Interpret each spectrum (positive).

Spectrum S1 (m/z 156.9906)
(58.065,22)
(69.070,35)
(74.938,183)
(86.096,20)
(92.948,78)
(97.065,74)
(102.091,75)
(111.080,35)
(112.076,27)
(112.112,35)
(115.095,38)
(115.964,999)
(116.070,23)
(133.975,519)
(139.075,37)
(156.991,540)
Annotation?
Likely inorganic or metal-containing ion. tR 7.8 min.

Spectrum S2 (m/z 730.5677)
(57.070,110) = C4H9+
(59.049,999) = C3H7O+
(87.044,24)
(89.060,37)
(100.076,20)
(101.096,35)
(115.112,214) = C7H15O+
(117.091,102) = C6H13O2+
(133.086,26)
(173.153,282) = C10H21O2+
(175.133,22)
(231.195,38)
(633.453,47)
Annotation?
C37H80NO12+; most likely C37H76O12 as [M+NH4]+. No structure assigned. Likely class: Organooxygen compounds. tR 7.8 min.
Structure candidates for C37H76O12 [M+NH4]+, most likely first: CCCCOCC(C)OCC(C)OCC(C)OCC(C)OCC(C)OCC(C)OCC(C)OCC(C)OCC(C)OCC(C)OCC(C)O, p=0.20; CCCCOC(C)COC(C)COC(C)COC(C)COC(C)COC(C)COC(C)COC(C)COC(C)COC(C)COC(C)CO, p=0.11; none of these, p=0.69

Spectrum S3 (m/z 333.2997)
(57.070,648) = C4H9+
(59.049,158) = C3H7O+
(69.070,29)
(71.086,684) = C5H11+
(83.086,30)
(85.101,501) = C6H13+
(89.060,999)
(91.054,34)
(95.085,20)
(99.117,45) = C7H15+
(107.070,82) = C4H11O3+
(117.091,34)
(130.086,100)
(133.086,204)
(151.096,396) = C6H15O4+ (C13H26 lost)
(286.885,21)
What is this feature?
Tentatively 2-[2-(2-tridecoxyethoxy)ethoxy]ethanol, CCCCCCCCCCCCCOCCOCCOCCO or a related isomer (C19H40O4, [M+H]+). tR 7.7 min.
Structure candidates for C19H40O4 [M+H]+, most likely first: 2-[2-(2-tridecoxyethoxy)ethoxy]ethanol, CCCCCCCCCCCCCOCCOCCOCCO, p=0.64; 2-[2-[2-(11-methyldodecoxy)ethoxy]ethoxy]ethanol, CC(C)CCCCCCCCCCOCCOCCOCCO, p=0.04; none of these, p=0.32

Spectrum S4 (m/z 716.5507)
(57.034,41) = C3H5O+
(57.070,838) = C4H9+
(59.049,526) = C3H7O+
(69.070,38)
(71.086,999) = C5H11+
(73.028,35)
(73.065,53) = C4H9O+
(83.086,56) = C6H11+
(85.101,967) = C6H13+
(87.044,140) = C4H7O2+
(89.060,879) = C4H9O2+
(97.101,40) = C7H13+
(99.117,121) = C7H15+
(101.096,47) = C6H13O+
(117.091,226) = C6H13O2+
(130.086,61)
(133.086,607) = C6H13O3+
(141.164,90) = C10H21+
(177.112,206) = C8H17O4+
(199.206,176) = C13H27O+
(221.138,42) = C10H21O5+
(240.232,58) = C15H30NO+
(257.247,294) = C16H33O2+
(264.268,44) = C18H34N+
(327.201,104) = C14H31O8+
(385.243,47) = C17H37O9+
(503.303,45)
(716.551,90) = C36H78NO12+ (precursor)
Best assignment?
C36H78NO12+; most likely C36H74O12 as [M+NH4]+. No structure assigned. Likely class: Organooxygen compounds. tR 7.8 min.
Structure candidates for C36H74O12 [M+NH4]+, most likely first: CCCCCCCCCCOCC(C)OCC(C)OCC(C)OCC(C)OCCOCCOCCOCCOCCOCCOCCO (in silico), p=0.16; none of these, p=0.84

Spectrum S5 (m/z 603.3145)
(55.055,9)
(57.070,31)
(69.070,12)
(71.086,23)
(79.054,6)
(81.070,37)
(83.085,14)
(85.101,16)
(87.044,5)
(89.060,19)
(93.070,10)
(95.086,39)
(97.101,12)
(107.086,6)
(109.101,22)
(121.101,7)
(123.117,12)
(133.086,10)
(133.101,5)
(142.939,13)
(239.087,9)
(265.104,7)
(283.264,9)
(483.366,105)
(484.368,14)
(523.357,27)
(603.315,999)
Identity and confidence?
Losses from the precursor: SO3 to 523.357. Low-mass fragments fit 133.086 C6H13O3+, 123.117 C9H15+, 121.101 C9H13+, 109.101 C8H13+, 107.086 C8H11+, 97.101 C7H13+, 95.086 C7H11+, 93.070 C7H9+, 89.060 C4H9O2+, 85.101 C6H13+, 83.085 C6H11+, 81.070 C6H9+, 79.054 C6H7+, 71.086 C5H11+, 69.070 C5H9+, 57.070 C4H9+, 55.055 C4H7+. No formula scored well. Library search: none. tR 7.8 min.

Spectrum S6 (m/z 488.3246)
(55.055,26)
(57.070,280) = C4H9+
(69.070,48) = C5H9+
(71.086,249) = C5H11+
(73.065,33)
(81.070,42) = C6H9+
(83.086,42) = C6H11+
(85.101,178) = C6H13+
(89.060,999) = C4H9O2+
(95.086,37)
(97.101,38)
(107.070,80) = C4H11O3+
(107.085,33)
(109.101,29)
(111.117,34)
(130.086,56)
(133.086,443) = C6H13O3+
(151.096,56) = C6H15O4+
(177.112,104) = C8H17O4+
(195.123,419) = C8H19O5+
(285.278,30)
(344.211,28)
(391.342,982) = C22H47O5+ (H3NO3S lost)
(392.345,152)
Identity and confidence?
Likely CCCCCCCCCCCCCCOCCOCCOCCOCCOS(=O)(=O)O or a close isomer (C22H46O8S, [M+NH4]+). tR 7.8 min.
Structure candidates for C22H46O8S [M+NH4]+, most likely first: CCCCCCCCCCCCCCOCCOCCOCCOCCOS(=O)(=O)O, p=0.73; none of these, p=0.27

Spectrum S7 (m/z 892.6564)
(69.070,26)
(71.086,442) = C5H11+
(73.028,21)
(73.065,82) = C4H9O+
(83.086,40) = C6H11+
(85.101,325) = C6H13+
(87.044,216) = C4H7O2+
(89.060,999) = C4H9O2+
(97.101,47) = C7H13+
(99.117,34)
(107.070,25)
(111.117,22)
(113.133,27)
(117.091,96) = C6H13O2+
(130.086,78)
(131.070,63) = C6H11O3+
(133.086,625) = C6H13O3+
(134.089,26)
(161.117,22)
(175.096,44) = C8H15O4+
(177.112,236) = C8H17O4+
(221.138,40) = C10H21O5+
(227.237,41) = C15H31O+
(283.176,23)
(285.278,62) = C18H37O2+
(329.304,21)
(591.358,22)
Which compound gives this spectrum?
Tentatively CCCCCCCCCCCCCCOCCOCCOCCOCCOCCOCCOCCOCCOCCOCCOCCOCCOCCOCCOCCO or a related isomer (C44H90O16, [M+NH4]+). tR 7.8 min.
Structure candidates for C44H90O16 [M+NH4]+, most likely first: CCCCCCCCCCCCCCOCCOCCOCCOCCOCCOCCOCCOCCOCCOCCOCCOCCOCCOCCOCCO, p=0.33; none of these, p=0.67

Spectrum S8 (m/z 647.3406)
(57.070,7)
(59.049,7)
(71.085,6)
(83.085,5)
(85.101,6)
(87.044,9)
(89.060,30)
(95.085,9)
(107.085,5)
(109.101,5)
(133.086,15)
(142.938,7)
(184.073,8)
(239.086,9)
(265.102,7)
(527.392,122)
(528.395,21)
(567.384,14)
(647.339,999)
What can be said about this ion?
Losses from the precursor: SO3 to 567.384. Low-mass fragments fit 133.086 C6H13O3+, 95.085 C7H11+, 89.060 C4H9O2+, 87.044 C4H7O2+, 85.101 C6H13+, 71.085 C5H11+, 59.049 C3H7O+, 57.070 C4H9+. No formula scored well. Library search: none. tR 7.7 min.

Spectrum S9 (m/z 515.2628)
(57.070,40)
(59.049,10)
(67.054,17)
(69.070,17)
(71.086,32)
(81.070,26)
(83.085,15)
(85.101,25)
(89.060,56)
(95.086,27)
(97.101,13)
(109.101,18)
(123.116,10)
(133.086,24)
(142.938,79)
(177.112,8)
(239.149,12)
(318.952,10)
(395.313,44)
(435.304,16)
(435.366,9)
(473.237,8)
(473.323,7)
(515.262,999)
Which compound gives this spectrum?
Low-mass fragments fit 133.086 C6H13O3+, 123.116 C9H15+, 109.101 C8H13+, 97.101 C7H13+, 95.086 C7H11+, 89.060 C4H9O2+, 85.101 C6H13+, 83.085 C6H11+, 81.070 C6H9+, 71.086 C5H11+, 69.070 C5H9+, 67.054 C5H7+, 59.049 C3H7O+, 57.070 C4H9+. No formula scored well. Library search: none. tR 7.7 min.

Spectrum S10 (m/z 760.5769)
(57.034,27)
(57.070,681) = C4H9+
(59.049,404) = C3H7O+
(71.086,835) = C5H11+
(72.089,26)
(73.065,38)
(83.086,45) = C6H11+
(85.101,802) = C6H13+
(87.044,135) = C4H7O2+
(89.060,999) = C4H9O2+
(99.117,86) = C7H15+
(101.096,27)
(107.070,26)
(117.091,168) = C6H13O2+
(130.086,70)
(131.070,45) = C6H11O3+
(133.086,688) = C6H13O3+
(141.164,59) = C10H21+
(177.112,239) = C8H17O4+
(184.073,123) = C9H12O4+•
(199.206,163) = C13H27O+
(221.138,46) = C10H21O5+
(240.232,41) = C15H30NO+
(257.247,251) = C16H33O2+
(283.175,27)
(371.227,79) = C16H35O9+
(429.271,27)
(547.331,66) = C24H51O13+
Identity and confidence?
C38H82NO13+; most likely C38H78O13 as [M+NH4]+. No structure assigned. tR 7.8 min.
Structure candidates for C38H78O13 [M+NH4]+, most likely first: CCCCCCCCCCOCC(C)OCC(C)OCC(C)OCC(C)OCCOCCOCCOCCOCCOCCOCCOCCO (in silico), p=0.21; none of these, p=0.79

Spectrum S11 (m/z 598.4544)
(55.055,20)
(57.070,69) = C4H9+
(59.049,20)
(71.086,76) = C5H11+
(73.065,25)
(85.101,48) = C6H13+
(87.044,32)
(89.060,273) = C4H9O2+
(95.086,22)
(133.086,159) = C6H13O3+
(177.112,46) = C8H17O4+
(255.232,999) = C16H31O2+
(256.235,88)
What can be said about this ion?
Likely CCCCCCCCCCCCCC(=O)OCCOCCOCCOCCOCCOCCOCCOCCO or a close isomer (C30H60O10, [M+NH4]+). tR 7.7 min.
Structure candidates for C30H60O10 [M+NH4]+, most likely first: CCCCCCCCCCCCCC(=O)OCCOCCOCCOCCOCCOCCOCCOCCO, p=0.74; none of these, p=0.26

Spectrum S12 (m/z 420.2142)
(55.054,5) = C4H7+
(57.070,61) = C4H9+
(69.070,11) = C5H9+
(71.086,107) = C5H11+
(81.070,18) = C6H9+
(83.085,12) = C6H11+
(85.101,54) = C6H13+
(89.060,43)
(93.070,11) = C7H9+
(95.085,29) = C7H11+
(97.101,12) = C7H13+
(107.085,12) = C8H11+
(109.101,14) = C8H13+
(121.101,6) = C9H13+
(123.117,6) = C9H15+
(133.086,16)
(135.117,6) = C10H15+
(149.023,73) = C8H5O3+
(155.010,24)
(171.005,5)
(183.042,5) = C10H8NaO2+
(184.073,16) = C10H11NNaO+
(264.268,6)
(420.214,999) = C24H31NNaO4+ (precursor)
Best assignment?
Tentatively Diethylamino hydroxybenzoyl hexyl benzoate, CCCCCCOC(=O)c1ccccc1C(=O)c1ccc(N(CC)CC)cc1O (C24H31NO4, [M+Na]+). This ion alone may not settle the call. tR 7.8 min.

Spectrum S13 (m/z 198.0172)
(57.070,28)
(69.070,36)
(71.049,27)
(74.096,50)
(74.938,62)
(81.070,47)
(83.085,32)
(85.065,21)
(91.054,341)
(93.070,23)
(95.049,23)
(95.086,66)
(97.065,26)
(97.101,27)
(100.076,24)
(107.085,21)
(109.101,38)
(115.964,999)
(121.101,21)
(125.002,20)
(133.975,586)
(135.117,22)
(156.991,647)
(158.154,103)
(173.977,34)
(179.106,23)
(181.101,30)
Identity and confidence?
No formula scored well. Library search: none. tR 7.8 min.

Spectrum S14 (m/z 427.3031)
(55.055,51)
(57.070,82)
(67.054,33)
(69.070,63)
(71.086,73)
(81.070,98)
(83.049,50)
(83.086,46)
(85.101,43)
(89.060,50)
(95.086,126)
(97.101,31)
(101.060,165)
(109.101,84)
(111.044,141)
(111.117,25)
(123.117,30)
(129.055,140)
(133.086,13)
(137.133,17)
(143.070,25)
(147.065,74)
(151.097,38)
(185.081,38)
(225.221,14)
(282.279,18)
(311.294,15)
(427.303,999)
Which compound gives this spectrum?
Low-mass fragments fit 151.097 C6H15O4+, 147.065 C6H11O4+, 143.070 C7H11O3+, 137.133 C10H17+, 133.086 C6H13O3+, 129.055 C6H9O3+, 123.117 C9H15+, 111.117 C8H15+, 111.044 C6H7O2+, 109.101 C8H13+, 101.060 C5H9O2+, 97.101 C7H13+, 95.086 C7H11+, 89.060 C4H9O2+, 85.101 C6H13+, 83.086 C6H11+, 83.049 C5H7O+, 81.070 C6H9+, 71.086 C5H11+, 69.070 C5H9+, 67.054 C5H7+, 57.070 C4H9+, 55.055 C4H7+. Formula candidates: C22H44NaO6+ (score 0.13, explains 100%). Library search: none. tR 7.7 min.

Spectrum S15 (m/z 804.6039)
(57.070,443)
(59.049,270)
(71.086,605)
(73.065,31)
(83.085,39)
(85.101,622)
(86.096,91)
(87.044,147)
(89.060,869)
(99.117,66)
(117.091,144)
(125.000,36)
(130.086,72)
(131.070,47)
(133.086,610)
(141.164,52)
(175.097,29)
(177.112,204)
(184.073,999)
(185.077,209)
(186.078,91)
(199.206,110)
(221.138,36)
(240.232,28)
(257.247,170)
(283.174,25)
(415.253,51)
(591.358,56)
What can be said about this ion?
Low-mass fragments fit 141.164 C10H21+, 133.086 C6H13O3+, 130.086 C6H12NO2+, 117.091 C6H13O2+, 99.117 C7H15+, 89.060 C4H9O2+, 87.044 C4H7O2+, 86.096 C5H12N+, 85.101 C6H13+, 71.086 C5H11+, 59.049 C3H7O+, 57.070 C4H9+. No formula scored well. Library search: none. tR 7.8 min.

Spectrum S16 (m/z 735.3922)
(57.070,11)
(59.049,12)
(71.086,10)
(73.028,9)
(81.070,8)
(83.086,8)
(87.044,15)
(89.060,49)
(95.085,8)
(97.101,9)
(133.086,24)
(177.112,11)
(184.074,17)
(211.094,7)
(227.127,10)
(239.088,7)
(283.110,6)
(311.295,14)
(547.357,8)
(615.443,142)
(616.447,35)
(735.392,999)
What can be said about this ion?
Low-mass fragments fit 133.086 C6H13O3+, 97.101 C7H13+, 95.085 C7H11+, 89.060 C4H9O2+, 87.044 C4H7O2+, 83.086 C6H11+, 81.070 C6H9+, 73.028 C3H5O2+, 71.086 C5H11+, 59.049 C3H7O+, 57.070 C4H9+. No formula scored well. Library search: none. tR 7.8 min.

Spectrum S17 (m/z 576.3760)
(57.070,414) = C4H9+
(59.049,96) = C3H7O+
(67.054,137) = C5H7+
(69.070,142) = C5H9+
(71.086,390) = C5H11+
(81.070,214) = C6H9+
(83.085,131) = C6H11+
(85.101,261) = C6H13+
(87.044,111) = C4H7O2+
(89.060,999) = C4H9O2+
(95.086,269) = C7H11+
(97.101,111) = C7H13+
(101.060,135) = C5H9O2+
(109.101,155) = C8H13+
(111.044,152) = C6H7O2+
(129.055,130) = C6H9O3+
(133.086,447) = C6H13O3+
(177.112,203) = C8H17O4+
(185.081,185) = C9H13O4+
(203.091,164) = C9H15O5+
(283.175,133) = C12H27O7+
(283.263,92) = C18H35O2+
(299.258,187) = C18H35O3+
(413.290,350) = C23H41O6+ (C3H17NO4S lost)
(427.305,400) = C24H43O6+ (C2H15NO4S lost)
(479.394,613) = C26H55O7+ (H3NO3S lost)
(480.396,104)
(496.419,93)
What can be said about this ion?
Likely CCCCCCCCCCCCCCOCCOCCOCCOCCOCCOCCOS(=O)(=O)O or a close isomer (C26H54O10S, [M+NH4]+). tR 7.8 min.
Structure candidates for C26H54O10S [M+NH4]+, most likely first: CCCCCCCCCCCCCCOCCOCCOCCOCCOCCOCCOS(=O)(=O)O, p=0.73; none of these, p=0.27

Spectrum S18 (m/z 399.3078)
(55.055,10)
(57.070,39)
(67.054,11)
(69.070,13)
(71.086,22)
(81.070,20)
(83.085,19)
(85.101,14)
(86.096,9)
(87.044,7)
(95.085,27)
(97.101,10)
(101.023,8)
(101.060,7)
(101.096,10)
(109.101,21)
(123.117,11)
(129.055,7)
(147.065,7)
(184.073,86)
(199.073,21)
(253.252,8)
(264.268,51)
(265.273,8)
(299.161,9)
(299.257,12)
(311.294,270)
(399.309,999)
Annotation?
Low-mass fragments fit 109.101 C8H13+, 95.085 C7H11+, 85.101 C6H13+, 83.085 C6H11+, 81.070 C6H9+, 71.086 C5H11+, 57.070 C4H9+. Formula candidates: C21H44NaO5+ (score 0.09, explains 83%). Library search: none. tR 7.6 min.

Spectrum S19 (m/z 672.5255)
(57.070,600) = C4H9+
(59.049,361) = C3H7O+
(71.086,732) = C5H11+
(73.065,41) = C4H9O+
(83.085,46) = C6H11+
(85.101,747) = C6H13+
(87.044,121) = C4H7O2+
(89.060,999) = C4H9O2+
(97.101,34)
(99.117,81) = C7H15+
(101.096,37)
(107.070,35)
(117.091,179) = C6H13O2+
(130.086,82)
(131.071,32)
(133.086,622) = C6H13O3+
(134.089,26)
(141.164,64) = C10H21+
(177.112,227) = C8H17O4+
(199.206,146) = C13H27O+
(221.138,43) = C10H21O5+
(240.232,36)
(257.247,222) = C16H33O2+
(283.175,97) = C12H27O7+
(341.216,45) = C15H33O8+
(459.280,115) = C20H43O11+
(655.498,26)
(672.525,75) = C34H74NO11+ (precursor)
What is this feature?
Tentatively CCCCCCCCCCCCCCOCCOCCOCCOCCOCCOCCOCCOCCOCCOCCO or a related isomer (C34H70O11, [M+NH4]+). tR 7.8 min.
Structure candidates for C34H70O11 [M+NH4]+, most likely first: CCCCCCCCCCCCCCOCCOCCOCCOCCOCCOCCOCCOCCOCCOCCO, p=0.57; none of these, p=0.43

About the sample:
Instrument: Q Exactive
Preparation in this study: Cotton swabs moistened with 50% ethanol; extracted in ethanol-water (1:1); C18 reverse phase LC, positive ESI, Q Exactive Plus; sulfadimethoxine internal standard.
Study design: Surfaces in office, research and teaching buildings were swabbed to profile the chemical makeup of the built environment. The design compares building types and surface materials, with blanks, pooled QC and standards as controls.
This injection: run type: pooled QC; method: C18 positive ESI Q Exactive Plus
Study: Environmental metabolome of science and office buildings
